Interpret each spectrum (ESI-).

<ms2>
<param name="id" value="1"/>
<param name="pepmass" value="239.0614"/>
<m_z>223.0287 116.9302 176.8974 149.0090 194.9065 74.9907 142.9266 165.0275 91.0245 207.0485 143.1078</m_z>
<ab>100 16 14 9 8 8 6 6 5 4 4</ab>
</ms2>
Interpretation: Candidate ion formulas, none certain: C9H11N4O2S- (41% of fragment height). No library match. Observed at 11.6 min. Energy setting: 30.

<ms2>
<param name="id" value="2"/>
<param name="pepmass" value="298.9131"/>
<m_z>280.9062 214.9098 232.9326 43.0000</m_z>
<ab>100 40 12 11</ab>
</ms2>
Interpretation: Reads as inorganic or metal-containing ion. Estimated probability 0.80. Observed at 10.3 min. Energy setting: 30.

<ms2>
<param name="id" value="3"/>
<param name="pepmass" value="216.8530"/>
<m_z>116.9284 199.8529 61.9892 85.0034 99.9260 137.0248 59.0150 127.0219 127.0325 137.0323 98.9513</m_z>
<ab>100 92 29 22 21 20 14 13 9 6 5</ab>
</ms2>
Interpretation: Reads as inorganic or metal-containing ion. Estimated probability 0.80. The spectrum may be mixed. Observed at 11.8 min. Energy setting: 30.

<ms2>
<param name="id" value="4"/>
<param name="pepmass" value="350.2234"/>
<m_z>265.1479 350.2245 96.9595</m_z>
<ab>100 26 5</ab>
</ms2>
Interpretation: Ion formula probably C22H28N3O-. Estimated probability 0.68. The spectrum may be mixed. Observed at 11.4 min. Energy setting: 30.

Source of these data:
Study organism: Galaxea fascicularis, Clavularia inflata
Acquired on: ABI Sciex 6600 TripleTOF
Study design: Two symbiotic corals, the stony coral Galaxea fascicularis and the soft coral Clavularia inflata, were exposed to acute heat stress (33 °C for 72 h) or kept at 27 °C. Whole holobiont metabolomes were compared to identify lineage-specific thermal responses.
Sample: material: whole coral holobiont; method: HILIC, negative mode; time: 72 h; treatment: control (27 °C); chromatography: HILIC; ACQUITY UPLC BEH Amide (100 x 2.1mm,1.7um)
Title: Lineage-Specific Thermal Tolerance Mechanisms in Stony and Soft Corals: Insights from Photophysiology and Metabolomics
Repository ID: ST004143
